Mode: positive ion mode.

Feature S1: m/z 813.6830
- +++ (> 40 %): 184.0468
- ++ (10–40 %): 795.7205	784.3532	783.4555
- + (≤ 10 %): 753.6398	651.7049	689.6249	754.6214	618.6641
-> Best ion formula, uncertain: C47H94N2O6P+. A better scan would help confirm this. Retention 23.9 min.

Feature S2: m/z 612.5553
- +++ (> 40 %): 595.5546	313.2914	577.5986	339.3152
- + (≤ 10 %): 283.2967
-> The ion is C37H74NO5+. A better scan would help confirm this. Retention 23.3 min.

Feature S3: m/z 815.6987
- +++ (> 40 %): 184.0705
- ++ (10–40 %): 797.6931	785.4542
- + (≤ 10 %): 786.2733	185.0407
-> Best ion formula, uncertain: C47H96N2O6P+. A better scan would help confirm this. Retention 23.8 min.

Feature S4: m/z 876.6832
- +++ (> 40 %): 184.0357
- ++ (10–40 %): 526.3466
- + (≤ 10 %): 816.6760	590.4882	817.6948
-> Best ion formula, uncertain: C52H95NO7P+. A better scan would help confirm this. Retention 23.8 min.

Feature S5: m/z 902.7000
- +++ (> 40 %): 184.0024	842.7246
- ++ (10–40 %): 843.6937
- + (≤ 10 %): 884.7838	592.5413 [C34H75NO4P+]	841.7629	883.7807	885.7665	719.7323	844.5426	603.6661	554.4144	866.8276
-> Likely the lipid PC O-46:7 (C54H96NO7P, [M+H]+). A better scan would help confirm this. (p = 0.70). Retention 23.7 min.

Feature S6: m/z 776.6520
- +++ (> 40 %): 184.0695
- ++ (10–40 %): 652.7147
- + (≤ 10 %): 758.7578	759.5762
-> Best ion formula, uncertain: C44H91NO7P+. Retention 23.9 min.

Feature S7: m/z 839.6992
- +++ (> 40 %): 184.0838 [C8H12N2O3+•]
- ++ (10–40 %): 821.8116	779.7407	780.7307
- + (≤ 10 %): 809.8510	778.8134	715.6892
-> Likely the lipid SM 44:3;O2 (C49H95N2O6P, [M+H]+). A better scan would help confirm this. (p = 0.74). Retention 23.4 min.

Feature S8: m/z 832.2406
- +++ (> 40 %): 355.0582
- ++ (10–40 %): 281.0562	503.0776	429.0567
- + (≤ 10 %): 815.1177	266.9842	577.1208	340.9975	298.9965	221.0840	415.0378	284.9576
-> Likely siloxane background ion. A better scan would help confirm this. (p = 0.93). Retention 23.6 min.

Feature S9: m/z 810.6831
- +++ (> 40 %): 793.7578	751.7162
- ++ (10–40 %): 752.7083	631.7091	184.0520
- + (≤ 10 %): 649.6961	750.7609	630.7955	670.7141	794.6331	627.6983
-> The ion is C48H92NO8+. A better scan would help confirm this. Much of the strong signal is not assigned to this ion. Retention 23.5 min.

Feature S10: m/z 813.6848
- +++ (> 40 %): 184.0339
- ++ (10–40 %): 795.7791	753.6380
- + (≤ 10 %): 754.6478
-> Best ion formula, uncertain: C47H94N2O6P+. A better scan would help confirm this. Much of the strong signal is not assigned to this ion. Retention 23.1 min.

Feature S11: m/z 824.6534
- +++ (> 40 %): 184.0380 [C4H11NO5P+]
- ++ (10–40 %): 765.6599	764.6691
- + (≤ 10 %): 683.7344	538.4827
-> Best ion formula, uncertain: C48H91NO7P+. A better scan would help confirm this. (p = 0.72). Retention 23.1 min.

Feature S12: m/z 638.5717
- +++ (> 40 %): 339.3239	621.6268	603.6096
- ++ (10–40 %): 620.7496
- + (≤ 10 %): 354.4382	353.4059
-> Best ion formula, uncertain: C39H76NO5+. A better scan would help confirm this. Much of the strong signal is not assigned to this ion. Retention 23.4 min.

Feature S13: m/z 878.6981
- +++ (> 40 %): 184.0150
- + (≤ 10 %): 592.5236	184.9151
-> Best ion formula, uncertain: C52H97NO7P+. A better scan would help confirm this. (p = 0.81). Retention 23.9 min.

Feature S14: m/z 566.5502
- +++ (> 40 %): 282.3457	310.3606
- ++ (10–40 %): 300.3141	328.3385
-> The ion is C36H72NO3+. A better scan would help confirm this. Much of the strong signal is not assigned to this ion. Retention 23.5 min.

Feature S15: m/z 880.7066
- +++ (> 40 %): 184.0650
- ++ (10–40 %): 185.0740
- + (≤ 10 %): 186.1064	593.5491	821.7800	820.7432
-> Best ion formula, uncertain: C52H97NO7P+. The selected precursor is its M+2 isotope peak. (p = 0.64). Retention 23.9 min.

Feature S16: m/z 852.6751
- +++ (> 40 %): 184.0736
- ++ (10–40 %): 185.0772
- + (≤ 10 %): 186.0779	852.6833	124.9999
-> A weak lead: PC O-42:5, C50H92NO7P, [M+H]+. The selected precursor is its M+2 isotope peak. (p = 0.68). Retention 23.0 min.

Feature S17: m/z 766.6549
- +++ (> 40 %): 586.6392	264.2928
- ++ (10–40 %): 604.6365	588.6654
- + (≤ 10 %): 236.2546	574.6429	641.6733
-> Ion C46H88NO7+, likely [M+H-H2O]+ of C46H89NO8; structure open. A better scan would help confirm this. (p = 0.92). Retention 23.6 min.

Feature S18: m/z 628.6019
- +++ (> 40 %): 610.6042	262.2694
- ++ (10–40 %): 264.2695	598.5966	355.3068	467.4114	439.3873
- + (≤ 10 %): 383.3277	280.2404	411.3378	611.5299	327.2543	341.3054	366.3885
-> The ion is C42H78NO2+. A better scan would help confirm this. Much of the strong signal is not assigned to this ion. Retention 23.7 min.

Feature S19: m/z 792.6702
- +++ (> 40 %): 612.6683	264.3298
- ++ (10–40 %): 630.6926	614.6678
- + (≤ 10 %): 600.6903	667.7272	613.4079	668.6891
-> The ion is C48H90NO7+. A better scan would help confirm this. Retention 23.5 min.

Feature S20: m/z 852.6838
- +++ (> 40 %): 793.6430	184.0642	792.6782 [C49H93O5P+•]
- + (≤ 10 %): 669.6170 [C45H81O3+]	668.6379	822.5070
-> Best ion formula, uncertain: C50H95NO7P+. A better scan would help confirm this. (p = 0.72). Retention 23.4 min.

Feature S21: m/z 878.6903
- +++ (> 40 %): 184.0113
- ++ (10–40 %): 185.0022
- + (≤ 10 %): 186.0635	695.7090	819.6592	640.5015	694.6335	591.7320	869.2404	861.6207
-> Best ion formula, uncertain: C52H95NO7P+. The selected precursor is its M+2 isotope peak. Retention 23.2 min.

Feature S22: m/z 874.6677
- +++ (> 40 %): 814.6496 [C50H89NO5P+]	815.6252
- ++ (10–40 %): 184.0363 [C4H11NO5P+]	874.6801
- + (≤ 10 %): 813.7337	526.3992	690.6303	588.5198
-> Ion C52H93NO7P+, likely [M+H]+ of C52H92NO7P; structure open. Likely class: Glycerophospholipids. A better scan would help confirm this. (p = 0.83). Retention 23.0 min.

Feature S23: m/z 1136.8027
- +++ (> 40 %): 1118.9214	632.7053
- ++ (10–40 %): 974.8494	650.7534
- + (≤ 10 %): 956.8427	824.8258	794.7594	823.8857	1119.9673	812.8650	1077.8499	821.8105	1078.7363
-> Best ion formula, uncertain: C60H114NO18+. A better scan would help confirm this. Much of the strong signal is not assigned to this ion. Retention 23.8 min.

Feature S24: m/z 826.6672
- +++ (> 40 %): 184.0290 [C8H9O3P+•]
- + (≤ 10 %): 767.6385	796.4481	797.3407	766.5592	185.0448
-> Best ion formula, uncertain: C48H93NO7P+. A better scan would help confirm this. (p = 0.71). Retention 23.1 min.

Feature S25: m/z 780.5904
- +++ (> 40 %): 420.3591 [C23H51NO3P+]
- ++ (10–40 %): 361.2982 [C23H39NO2+•]	762.6802
- + (≤ 10 %): 639.7335	420.9891
-> Best ion formula, uncertain: C45H83NO7P+. (p = 0.68). Retention 23.1 min.

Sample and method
Sample origin: Homo sapiens
Instrument: LTQ Velos ETD
Method: LC-MS/MS lipidomics positive mode
Material: blood plasma
Clinical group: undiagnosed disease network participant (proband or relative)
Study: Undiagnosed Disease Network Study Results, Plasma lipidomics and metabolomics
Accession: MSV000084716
